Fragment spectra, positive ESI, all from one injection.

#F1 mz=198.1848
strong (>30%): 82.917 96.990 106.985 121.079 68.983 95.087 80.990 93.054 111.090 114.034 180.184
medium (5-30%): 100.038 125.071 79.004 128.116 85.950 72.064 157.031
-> Best ion formula, uncertain: C12H24NO+. Much of the strong signal is not assigned to this ion. The spectrum may be mixed. RT = 5063 s Collision energy 35.

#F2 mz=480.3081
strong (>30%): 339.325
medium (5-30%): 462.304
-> Best ion formula, uncertain: C23H47NO7P+. A better scan would help confirm this. The spectrum may be mixed. RT = 5069 s Collision energy 35.
Annotated peaks: m/z 339.325 C22H43O2+

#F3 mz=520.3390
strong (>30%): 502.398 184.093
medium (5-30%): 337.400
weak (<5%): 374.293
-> Best ion formula, uncertain: C26H51NO7P+. A better scan would help confirm this. Much of the strong signal is not assigned to this ion. The spectrum may be mixed. RT = 5078 s Collision energy 35.

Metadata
Listed for the study as a whole: Petroselinum crispum, blank sample
Acquired on: LTQ-FT (Thermo Fisher Scientific)
This injection: organism: Petroselinum crispum; tissue: root; cultivar: Paramount; treatment: cultivation shelf grown
Data set: LC-MS analysis of parsley
Repository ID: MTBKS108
